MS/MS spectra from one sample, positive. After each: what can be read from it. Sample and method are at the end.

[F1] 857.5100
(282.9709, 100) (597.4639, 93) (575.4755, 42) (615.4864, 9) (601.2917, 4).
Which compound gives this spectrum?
Likely the lipid PI 34:2 (C43H79O13P, [M+Na]+). This scan alone may not settle the call. Confidence 0.73. Elutes at 15.2 min.
Peak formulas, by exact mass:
615.4864: C37H69NaO3P+

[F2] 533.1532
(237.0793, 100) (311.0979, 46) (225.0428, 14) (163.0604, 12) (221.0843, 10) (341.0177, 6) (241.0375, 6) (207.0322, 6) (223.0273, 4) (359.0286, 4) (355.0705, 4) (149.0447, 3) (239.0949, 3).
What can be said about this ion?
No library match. Tentative formulas, best first: C20H29N4O11S+, score 0.39. Elutes at 14.3 min.

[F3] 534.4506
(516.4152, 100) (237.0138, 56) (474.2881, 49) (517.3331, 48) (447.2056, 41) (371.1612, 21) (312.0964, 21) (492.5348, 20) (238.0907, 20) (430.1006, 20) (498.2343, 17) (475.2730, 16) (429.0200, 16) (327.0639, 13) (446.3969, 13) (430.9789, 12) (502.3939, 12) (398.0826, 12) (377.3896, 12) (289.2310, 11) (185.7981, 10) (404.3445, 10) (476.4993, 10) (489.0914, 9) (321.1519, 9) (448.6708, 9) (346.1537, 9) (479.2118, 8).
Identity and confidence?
Best ion formula, uncertain: C33H60NO4+. Much of the strong signal is not assigned to this ion. Elutes at 15.0 min.

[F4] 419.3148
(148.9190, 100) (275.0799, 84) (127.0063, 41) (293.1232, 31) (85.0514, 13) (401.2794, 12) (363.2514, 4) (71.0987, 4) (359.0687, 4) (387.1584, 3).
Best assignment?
Composition C26H43O4+; not identified further. This scan alone may not settle the call. Much of the strong signal is not assigned to this ion. Elutes at 14.7 min.

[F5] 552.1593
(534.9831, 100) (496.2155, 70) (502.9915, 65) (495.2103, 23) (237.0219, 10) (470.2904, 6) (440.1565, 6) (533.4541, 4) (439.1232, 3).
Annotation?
Reads as siloxane background ion. This scan alone may not settle the call. Confidence 0.93. Elutes at 15.2 min.

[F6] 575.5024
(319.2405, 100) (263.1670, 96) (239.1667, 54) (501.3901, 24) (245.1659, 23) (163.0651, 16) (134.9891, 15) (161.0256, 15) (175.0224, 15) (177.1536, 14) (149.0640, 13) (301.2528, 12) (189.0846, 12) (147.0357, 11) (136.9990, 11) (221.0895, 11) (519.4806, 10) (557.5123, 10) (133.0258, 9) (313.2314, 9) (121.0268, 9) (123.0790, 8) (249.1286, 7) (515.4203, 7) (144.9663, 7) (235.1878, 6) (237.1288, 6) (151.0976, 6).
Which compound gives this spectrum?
Composition C37H67O4+; not identified further. This scan alone may not settle the call. Much of the strong signal is not assigned to this ion. Elutes at 15.1 min.

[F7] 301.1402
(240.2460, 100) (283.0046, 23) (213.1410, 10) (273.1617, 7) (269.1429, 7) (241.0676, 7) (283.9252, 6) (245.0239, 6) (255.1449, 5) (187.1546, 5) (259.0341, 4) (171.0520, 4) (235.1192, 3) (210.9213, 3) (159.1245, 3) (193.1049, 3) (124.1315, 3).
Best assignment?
Composition C16H22NaO4+; not identified further. This ion alone may not settle the call. Elutes at 14.7 min.

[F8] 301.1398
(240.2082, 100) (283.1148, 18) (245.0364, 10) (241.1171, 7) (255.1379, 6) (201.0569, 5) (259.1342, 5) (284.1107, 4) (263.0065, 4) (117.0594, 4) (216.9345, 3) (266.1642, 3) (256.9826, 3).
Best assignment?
Composition C16H22NaO4+; not identified further. This ion alone may not settle the call. Elutes at 15.3 min.

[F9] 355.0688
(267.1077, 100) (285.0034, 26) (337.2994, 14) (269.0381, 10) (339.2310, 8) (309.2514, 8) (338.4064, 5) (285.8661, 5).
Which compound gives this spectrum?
Reads as siloxane background ion. This scan alone may not settle the call. Confidence 0.93. Elutes at 15.2 min.

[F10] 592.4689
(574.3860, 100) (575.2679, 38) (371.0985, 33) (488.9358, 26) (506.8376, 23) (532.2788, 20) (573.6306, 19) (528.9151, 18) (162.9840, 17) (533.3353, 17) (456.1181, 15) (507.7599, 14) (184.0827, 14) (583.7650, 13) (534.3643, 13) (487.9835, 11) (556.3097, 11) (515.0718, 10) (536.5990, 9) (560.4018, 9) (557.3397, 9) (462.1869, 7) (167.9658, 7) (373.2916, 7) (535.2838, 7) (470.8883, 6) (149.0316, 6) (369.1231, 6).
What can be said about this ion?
Composition C32H67NO6P+; not identified further. This scan alone may not settle the call. Much of the strong signal is not assigned to this ion. Elutes at 14.6 min.

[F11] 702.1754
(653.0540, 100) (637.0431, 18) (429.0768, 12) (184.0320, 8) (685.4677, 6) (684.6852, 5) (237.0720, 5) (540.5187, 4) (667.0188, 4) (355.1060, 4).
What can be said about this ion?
Reads as siloxane background ion. This scan alone may not settle the call. Confidence 0.93. Elutes at 14.8 min.

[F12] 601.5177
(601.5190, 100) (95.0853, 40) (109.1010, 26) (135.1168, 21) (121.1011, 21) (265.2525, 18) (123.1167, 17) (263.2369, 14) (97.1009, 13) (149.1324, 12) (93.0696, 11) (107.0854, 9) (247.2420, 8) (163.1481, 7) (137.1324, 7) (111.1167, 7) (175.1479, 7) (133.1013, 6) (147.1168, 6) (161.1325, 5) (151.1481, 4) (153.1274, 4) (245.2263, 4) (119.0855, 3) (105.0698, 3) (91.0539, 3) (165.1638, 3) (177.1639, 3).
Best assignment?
Likely formula C39H70O5 ([M+H-H2O]+, ion C39H69O4+). Confidence 0.84. Elutes at 15.3 min.
Peak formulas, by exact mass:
91.0539: C7H7+
93.0696: C7H9+
95.0853: C7H11+
97.1009: C7H13+
105.0698: C8H9+
107.0854: C8H11+
109.1010: C8H13+
111.1167: C8H15+
119.0855: C9H11+
121.1011: C9H13+
123.1167: C9H15+
133.1013: C10H13+
135.1168: C10H15+
137.1324: C10H17+
147.1168: C11H15+
149.1324: C11H17+
151.1481: C11H19+
153.1274: C10H17O+
161.1325: C12H17+
163.1481: C12H19+
165.1638: C12H21+
175.1479: C13H19+
177.1639: C13H21+
245.2263: C18H29+
247.2420: C18H31+
263.2369: C18H31O+
265.2525: C18H33O+
601.5190: C39H69O4+ (precursor)

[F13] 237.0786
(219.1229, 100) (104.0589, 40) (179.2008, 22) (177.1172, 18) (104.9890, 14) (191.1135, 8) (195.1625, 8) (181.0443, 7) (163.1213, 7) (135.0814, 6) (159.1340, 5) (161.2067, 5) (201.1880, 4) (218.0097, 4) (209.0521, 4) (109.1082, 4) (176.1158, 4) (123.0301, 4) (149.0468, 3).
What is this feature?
Best ion formula, uncertain: C12H14ClN2O+. This scan alone may not settle the call. Much of the strong signal is not assigned to this ion. Elutes at 15.4 min.

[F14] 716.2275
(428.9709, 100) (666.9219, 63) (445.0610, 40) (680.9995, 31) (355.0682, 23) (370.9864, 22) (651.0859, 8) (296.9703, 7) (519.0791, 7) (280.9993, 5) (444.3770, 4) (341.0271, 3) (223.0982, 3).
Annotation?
Reads as siloxane background ion. This scan alone may not settle the call. Confidence 0.93. Elutes at 15.2 min.

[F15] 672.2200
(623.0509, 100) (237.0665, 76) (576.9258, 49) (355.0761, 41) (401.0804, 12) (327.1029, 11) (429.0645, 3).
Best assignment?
Reads as siloxane background ion. This scan alone may not settle the call. Confidence 0.93. Elutes at 14.4 min.

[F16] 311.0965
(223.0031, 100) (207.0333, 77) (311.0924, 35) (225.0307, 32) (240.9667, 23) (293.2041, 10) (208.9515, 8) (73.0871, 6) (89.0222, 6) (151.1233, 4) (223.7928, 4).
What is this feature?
Reads as siloxane background ion. This scan alone may not settle the call. Confidence 0.93. Elutes at 14.3 min.

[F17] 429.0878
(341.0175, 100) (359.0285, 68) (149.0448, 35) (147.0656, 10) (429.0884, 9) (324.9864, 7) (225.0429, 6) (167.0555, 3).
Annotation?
Reads as siloxane background ion. Confidence 0.95. Elutes at 15.1 min.

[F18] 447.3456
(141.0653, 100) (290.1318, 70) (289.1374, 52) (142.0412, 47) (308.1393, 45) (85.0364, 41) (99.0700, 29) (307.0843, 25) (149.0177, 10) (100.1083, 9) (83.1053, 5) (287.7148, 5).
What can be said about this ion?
Best ion formula, uncertain: C28H47O4+. This scan alone may not settle the call. Much of the strong signal is not assigned to this ion. Elutes at 15.2 min.

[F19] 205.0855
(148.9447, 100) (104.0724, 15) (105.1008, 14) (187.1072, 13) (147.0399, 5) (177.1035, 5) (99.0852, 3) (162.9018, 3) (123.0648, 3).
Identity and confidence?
Best ion formula, uncertain: C12H13O3+. This scan alone may not settle the call. Much of the strong signal is not assigned to this ion. Elutes at 15.3 min.

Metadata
Mass spectrometer: LTQ Velos ETD
Method: LC-MS/MS lipidomics, positive mode
Run type: pooled QC
Dataset: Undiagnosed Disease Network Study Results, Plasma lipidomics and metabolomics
